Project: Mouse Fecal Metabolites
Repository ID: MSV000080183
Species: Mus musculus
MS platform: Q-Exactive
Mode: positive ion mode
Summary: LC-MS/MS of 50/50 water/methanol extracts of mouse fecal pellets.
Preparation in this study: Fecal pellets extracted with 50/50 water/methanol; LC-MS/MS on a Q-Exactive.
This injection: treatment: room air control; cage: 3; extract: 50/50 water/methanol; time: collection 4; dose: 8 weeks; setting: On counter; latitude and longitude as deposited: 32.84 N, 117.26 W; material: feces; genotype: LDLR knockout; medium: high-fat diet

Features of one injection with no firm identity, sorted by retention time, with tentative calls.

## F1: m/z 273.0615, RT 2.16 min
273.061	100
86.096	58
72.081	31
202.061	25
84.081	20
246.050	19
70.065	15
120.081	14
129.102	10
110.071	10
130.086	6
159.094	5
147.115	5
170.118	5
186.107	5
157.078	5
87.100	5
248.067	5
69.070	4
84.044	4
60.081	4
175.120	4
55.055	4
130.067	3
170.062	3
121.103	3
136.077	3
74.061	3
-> Best ion formula, uncertain: C12H9N4O4+. A better scan would help confirm this.

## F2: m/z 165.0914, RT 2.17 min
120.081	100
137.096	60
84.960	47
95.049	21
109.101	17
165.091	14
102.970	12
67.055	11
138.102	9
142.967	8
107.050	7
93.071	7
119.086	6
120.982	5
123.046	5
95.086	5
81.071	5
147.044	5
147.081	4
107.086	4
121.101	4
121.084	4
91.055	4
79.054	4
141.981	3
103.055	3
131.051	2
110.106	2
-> Neutral losses: CO to 137.096. Fragments with one fitting formula: 120.081 C8H10N+, 119.086 C9H11+, 109.101 C8H13+, 95.086 C7H11+, 93.071 C7H9+, 81.071 C6H9+, 67.055 C5H7+. Possible markers: 120.081 (phenylalanine immonium). Formula: undetermined. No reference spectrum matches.

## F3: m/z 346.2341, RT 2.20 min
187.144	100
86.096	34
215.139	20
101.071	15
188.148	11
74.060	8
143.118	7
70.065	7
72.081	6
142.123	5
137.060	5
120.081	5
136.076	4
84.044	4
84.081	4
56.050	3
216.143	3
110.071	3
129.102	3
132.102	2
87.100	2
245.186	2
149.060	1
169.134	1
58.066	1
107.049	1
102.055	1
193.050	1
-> Tentatively Thr-Leu-Ile, CCC(C)C(NC(=O)C(CC(C)C)NC(=O)C(N)C(C)O)C(=O)O or a related isomer (C16H31N3O5, [M+H]+). Likely class: Polypeptides. (p = 0.52).
Chance of each structure for C16H31N3O5 [M+H]+: Thr-Ile-Ile, CCC(C)C(NC(=O)C(NC(=O)C(N)C(C)O)C(C)CC)C(=O)O: 13%; Thr-Ile-Leu, CCC(C)C(NC(=O)C(N)C(C)O)C(=O)NC(CC(C)C)C(=O)O: 7%; Thr-Leu-Ile, CCC(C)C(NC(=O)C(CC(C)C)NC(=O)C(N)C(C)O)C(=O)O: 5%; something else: 75%
Peak formulas, by exact mass: 215.139 C10H19N2O3+ loss of C6H13NO2; 187.144 C9H19N2O2+ loss of C7H13NO3; 143.118 C7H15N2O+; 142.123 C8H16NO+; 137.060 C8H9O2+; 136.076 C8H10NO+; 120.081 C8H10N+; 101.071 C4H9N2O+; 86.096 C5H12N+; 74.060 C3H8NO+; 72.081 C4H10N+; 70.065 C4H8N+

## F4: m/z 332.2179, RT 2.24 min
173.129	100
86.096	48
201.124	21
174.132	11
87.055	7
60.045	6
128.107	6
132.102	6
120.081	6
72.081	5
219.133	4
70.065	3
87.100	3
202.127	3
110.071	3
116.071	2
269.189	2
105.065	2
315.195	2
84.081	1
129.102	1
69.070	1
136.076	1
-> Tentatively Ser-Ile-Leu, CCC(C)C(NC(=O)C(N)CO)C(=O)NC(CC(C)C)C(=O)O or a related isomer (C15H29N3O5, [M+H]+). Likely class: Carboxylic acids and derivatives. (p = 0.51).
Chance of each structure for C15H29N3O5 [M+H]+: Ser-Ile-Ile, CCC(C)C(NC(=O)C(NC(=O)C(N)CO)C(C)CC)C(=O)O: 16%; Ser-Ile-Leu, CCC(C)C(NC(=O)C(N)CO)C(=O)NC(CC(C)C)C(=O)O: 10%; Ser-Leu-Leu, CC(C)CC(NC(=O)C(CC(C)C)NC(=O)C(N)CO)C(=O)O: 4%; Ser-Leu-Ile, CCC(C)C(NC(=O)C(CC(C)C)NC(=O)C(N)CO)C(=O)O: 4%; something else: 66%
Peak formulas, by exact mass: 219.133 C9H19N2O4+ loss of C6H11NO; 201.124 C9H17N2O3+ loss of C6H13NO2; 173.129 C8H17N2O2+ loss of C7H13NO3; 132.102 C6H14NO2+; 128.107 C7H14NO+; 120.081 C8H10N+; 87.055 C3H7N2O+; 86.096 C5H12N+; 72.081 C4H10N+; 60.045 C2H6NO+

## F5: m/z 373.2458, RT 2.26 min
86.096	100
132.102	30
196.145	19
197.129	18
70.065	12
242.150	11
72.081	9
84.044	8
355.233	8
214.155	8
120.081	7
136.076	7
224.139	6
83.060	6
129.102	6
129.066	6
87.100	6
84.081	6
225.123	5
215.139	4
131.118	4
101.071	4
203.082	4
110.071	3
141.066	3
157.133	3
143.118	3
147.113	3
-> Tentatively Gln-Leu-Ile, CCC(C)C(NC(=O)C(CC(C)C)NC(=O)C(N)CCC(N)=O)C(=O)O or a related isomer (C17H32N4O5, [M+H]+). Likely class: Carboxylic acids and derivatives. (p = 0.51).
Peak formulas, by exact mass: 355.233 C17H31N4O4+ loss of H2O; 242.150 C11H20N3O3+ loss of C6H13NO2; 225.123 C11H17N2O3+ loss of C6H16N2O2; 224.139 C11H18N3O2+ loss of C6H15NO3; 215.139 C10H19N2O3+ loss of C7H14N2O2; 214.155 C10H20N3O2+ loss of C7H13NO3; 197.129 C10H17N2O2+ loss of C7H16N2O3; 196.145 C10H18N3O+ loss of C7H15NO4; 136.076 C8H10NO+; 132.102 C6H14NO2+; 131.118 C6H15N2O+; 129.102 C6H13N2O+; 129.066 C5H9N2O2+; 120.081 C8H10N+; 86.096 C5H12N+; 84.081 C5H10N+; 84.044 C4H6NO+; 83.060 C4H7N2+; 72.081 C4H10N+; 70.065 C4H8N+

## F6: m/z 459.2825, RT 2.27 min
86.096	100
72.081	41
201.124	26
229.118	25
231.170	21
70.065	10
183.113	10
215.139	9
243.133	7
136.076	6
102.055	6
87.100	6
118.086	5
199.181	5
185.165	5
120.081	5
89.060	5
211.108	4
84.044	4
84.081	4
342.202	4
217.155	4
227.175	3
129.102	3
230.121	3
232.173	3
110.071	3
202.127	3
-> Best ion formula, uncertain: C21H39N4O7+. (p = 0.70).
Peak formulas, by exact mass: 243.133 C11H19N2O4+; 231.170 C11H23N2O3+; 229.118 C10H17N2O4+; 215.139 C10H19N2O3+; 201.124 C9H17N2O3+; 199.181 C11H23N2O+; 185.165 C10H21N2O+; 183.113 C9H15N2O2+; 136.076 C8H10NO+; 120.081 C8H10N+; 118.086 C5H12NO2+; 102.055 C4H8NO2+; 89.060 C4H9O2+; 86.096 C5H12N+; 72.081 C4H10N+; 70.065 C4H8N+

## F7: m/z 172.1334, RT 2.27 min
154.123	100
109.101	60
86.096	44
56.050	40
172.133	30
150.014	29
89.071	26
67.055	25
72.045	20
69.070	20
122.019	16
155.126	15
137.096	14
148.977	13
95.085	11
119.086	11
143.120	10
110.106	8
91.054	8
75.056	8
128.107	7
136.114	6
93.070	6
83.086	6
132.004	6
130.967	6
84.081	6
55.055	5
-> C9H18NO2+; most likely C9H17NO2 as [M+H]+. No structure assigned. (p = 0.79).
Chance of each structure for C9H17NO2 [M+H]+: gabapentin, NCC1(CC(=O)O)CCCCC1: 34%; something else: 66%
Peak formulas, by exact mass: 172.133 C9H18NO2+ precursor; 154.123 C9H16NO+ loss of H2O; 137.096 C9H13O+ loss of H2O + NH3; 128.107 C7H14NO+ loss of C2H4O; 119.086 C9H11+ loss of 2 H2O + NH3; 109.101 C8H13+ loss of CH5NO2; 95.085 C7H11+ loss of C2H7NO2; 93.070 C7H9+ loss of C2H9NO2; 91.054 C7H7+ loss of C2H11NO2; 86.096 C5H12N+ loss of C4H6O2; 84.081 C5H10N+ loss of C4H8O2; 83.086 C6H11+ loss of C3H7NO2; 72.045 C3H6NO+ loss of C6H12O; 69.070 C5H9+ loss of C4H9NO2; 67.055 C5H7+ loss of C4H11NO2; 56.050 C3H6N+ loss of C6H12O2; 55.055 C4H7+ loss of C5H11NO2

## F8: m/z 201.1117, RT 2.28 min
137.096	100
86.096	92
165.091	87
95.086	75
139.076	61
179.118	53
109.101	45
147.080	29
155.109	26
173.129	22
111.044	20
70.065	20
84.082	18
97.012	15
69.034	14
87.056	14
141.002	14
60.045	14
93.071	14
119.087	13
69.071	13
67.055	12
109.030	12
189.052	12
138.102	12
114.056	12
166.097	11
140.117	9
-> Neutral losses: 2 H2O to 165.091, 3 H2O to 147.080, CH2O2 + H2O to 137.096, C5H8O4 to 69.071. Fragments with one fitting formula: 109.101 C8H13+, 95.086 C7H11+, 93.071 C7H9+, 84.082 C5H10N+, 70.065 C4H8N+, 69.071 C5H9+, 69.034 C4H5O+, 67.055 C5H7+. Possible markers: 84.082 (lysine or pipecolate immonium), 70.065 (proline immonium). Formula: undetermined. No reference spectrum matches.
